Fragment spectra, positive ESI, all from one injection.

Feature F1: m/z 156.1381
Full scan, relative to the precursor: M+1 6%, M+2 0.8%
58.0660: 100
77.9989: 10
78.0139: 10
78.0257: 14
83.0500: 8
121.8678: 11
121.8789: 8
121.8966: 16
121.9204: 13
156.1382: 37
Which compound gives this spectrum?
Tentatively Triacetonamine, CC1(C)CC(=O)CC(C)(C)N1 (C9H17NO, [M+H]+). Likely class: Piperidines. Confidence 0.67. RT 3.2 min.
Annotated peaks: 58.0660 = C3H8N+ (C6H10O lost); 83.0500 = C5H7O+ (C4H11N lost); 156.1382 = C9H18NO+ precursor
Chance of each structure for C9H17NO [M+H]+: Triacetonamine, CC1(C)CC(=O)CC(C)(C)N1: 0.67; none of these: 0.33

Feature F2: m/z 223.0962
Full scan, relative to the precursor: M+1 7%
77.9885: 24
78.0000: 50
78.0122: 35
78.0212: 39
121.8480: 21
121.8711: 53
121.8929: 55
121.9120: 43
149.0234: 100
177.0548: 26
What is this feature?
[M+H]+ of C12H14O4; a weak lead is Diethyl phthalate, CCOC(=O)c1ccccc1C(=O)OCC or something close to it. Much of the strong signal is not assigned to this ion. RT 2.8 min.

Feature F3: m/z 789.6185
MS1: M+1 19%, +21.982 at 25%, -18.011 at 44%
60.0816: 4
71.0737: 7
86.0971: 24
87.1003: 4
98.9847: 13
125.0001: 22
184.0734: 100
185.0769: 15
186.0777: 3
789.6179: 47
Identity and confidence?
[M+H]+ of PC 36:1, C44H86NO8P. The selected precursor is its M+1 isotope peak. Confidence 0.90. RT 2.7 min.

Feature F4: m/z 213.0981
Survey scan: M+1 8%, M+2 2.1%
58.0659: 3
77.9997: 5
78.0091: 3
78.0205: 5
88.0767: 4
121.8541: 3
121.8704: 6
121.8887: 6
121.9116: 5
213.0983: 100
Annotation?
Ion formula C7H18NO4S+; adduct and structure open. The selected precursor is its M+1 isotope peak. RT 3.0 min.

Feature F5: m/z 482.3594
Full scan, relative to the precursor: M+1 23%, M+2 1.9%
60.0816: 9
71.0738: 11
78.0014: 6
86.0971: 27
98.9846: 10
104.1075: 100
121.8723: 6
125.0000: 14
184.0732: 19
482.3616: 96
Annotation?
A weak lead: LPC O-16:0, C24H52NO6P, [M+H]+. Confidence 0.65. RT 2.9 min.
Annotated peaks: 60.0816 = C3H10N+; 86.0971 = C5H12N+; 98.9846 = H4O4P+; 104.1075 = C5H14NO+; 125.0000 = C2H6O4P+; 482.3616 = C24H53NO6P+ precursor

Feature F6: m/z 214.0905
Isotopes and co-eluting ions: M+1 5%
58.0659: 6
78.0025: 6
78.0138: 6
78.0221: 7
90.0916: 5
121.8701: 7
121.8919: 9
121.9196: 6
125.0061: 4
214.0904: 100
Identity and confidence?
No confident match or formula. RT 3.3 min.

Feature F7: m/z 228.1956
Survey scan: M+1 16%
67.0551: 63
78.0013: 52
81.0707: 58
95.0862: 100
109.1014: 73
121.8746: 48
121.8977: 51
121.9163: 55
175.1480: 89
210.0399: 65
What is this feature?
Ion formula C13H26NO2+; adduct and structure open. RT 2.8 min.

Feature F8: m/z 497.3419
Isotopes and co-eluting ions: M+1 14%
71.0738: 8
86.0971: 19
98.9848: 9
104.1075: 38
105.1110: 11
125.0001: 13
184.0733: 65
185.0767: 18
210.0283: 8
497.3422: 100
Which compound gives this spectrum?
Ion formula C24H51NO7P+; adduct and structure open. Likely class: Glycerophospholipids. The selected precursor is its M+1 isotope peak. Confidence 0.98. RT 2.9 min.

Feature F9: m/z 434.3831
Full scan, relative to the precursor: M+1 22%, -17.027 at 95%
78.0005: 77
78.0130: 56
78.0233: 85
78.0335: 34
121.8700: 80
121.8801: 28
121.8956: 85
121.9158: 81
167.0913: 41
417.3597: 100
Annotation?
Ion formula probably C24H52NO5+. This ion alone may not settle the call. Much of the strong signal is not assigned to this ion. RT 3.3 min.

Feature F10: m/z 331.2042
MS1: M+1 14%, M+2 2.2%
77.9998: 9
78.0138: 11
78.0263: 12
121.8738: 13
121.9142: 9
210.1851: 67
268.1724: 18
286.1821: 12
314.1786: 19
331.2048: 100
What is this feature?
Ion formula probably C16H31N2O3S+. This spectrum alone may not be enough to confirm it. RT 2.8 min.

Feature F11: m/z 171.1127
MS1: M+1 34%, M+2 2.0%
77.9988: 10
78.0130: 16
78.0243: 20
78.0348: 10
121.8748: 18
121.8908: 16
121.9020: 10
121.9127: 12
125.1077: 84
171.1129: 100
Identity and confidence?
Losses from the precursor: CH2O2 to 125.1077. RT 2.9 min.

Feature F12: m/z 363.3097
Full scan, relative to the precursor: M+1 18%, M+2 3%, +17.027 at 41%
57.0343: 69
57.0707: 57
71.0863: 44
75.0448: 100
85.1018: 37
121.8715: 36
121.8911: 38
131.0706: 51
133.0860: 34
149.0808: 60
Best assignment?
C20H43O5+; most likely C20H42O5 as [M+H]+. No structure assigned. Likely class: Glycerolipids. Confidence 0.81. RT 2.6 min.
Annotated peaks: 57.0343 = C3H5O+; 57.0707 = C4H9+; 71.0863 = C5H11+; 75.0448 = C3H7O2+; 85.1018 = C6H13+; 131.0706 = C6H11O3+; 149.0808 = C6H13O4+
Chance of each structure for C20H42O5 [M+H]+: 3-(2-hydroxy-3-tetradecoxypropoxy)propane-1,2-diol, CCCCCCCCCCCCCCOCC(O)COCC(O)CO: 0.50; none of these: 0.50

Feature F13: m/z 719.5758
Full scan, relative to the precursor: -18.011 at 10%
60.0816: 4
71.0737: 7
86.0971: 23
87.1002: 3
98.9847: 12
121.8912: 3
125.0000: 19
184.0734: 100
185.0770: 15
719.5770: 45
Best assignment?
[M+H]+ of PC O-32:1, C40H80NO7P. The selected precursor is its M+1 isotope peak. Confidence 0.91. RT 3.1 min.

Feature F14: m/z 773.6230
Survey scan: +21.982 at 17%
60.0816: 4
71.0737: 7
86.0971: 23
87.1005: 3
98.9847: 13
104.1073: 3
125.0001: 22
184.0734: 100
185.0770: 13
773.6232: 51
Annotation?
Likely the lipid PC O-36:2 (C44H86NO7P, [M+H]+). The selected precursor is its M+1 isotope peak. Confidence 0.86. RT 3.0 min.

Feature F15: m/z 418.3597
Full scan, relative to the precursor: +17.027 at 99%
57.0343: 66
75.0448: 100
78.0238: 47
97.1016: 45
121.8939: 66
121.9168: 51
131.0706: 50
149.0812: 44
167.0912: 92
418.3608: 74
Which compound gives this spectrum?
Ion formula probably C24H49O5+. The selected precursor is its M+1 isotope peak. RT 2.9 min.

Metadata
Source: Mus musculus
Instrument: Thermo Q Exactive HF hybrid Orbitrap
Material: cultured cells
Treatment: DON (6-diazo-5-oxo-L-norleucine)
Sample: chromatography: HILIC; SeQuant ZIC- pHILIC (150 x 2.1mm, 5um)
Project: Targeting Pancreatic Cancer Metabolic Dependencies through Glutamine Antagonism.
Accession: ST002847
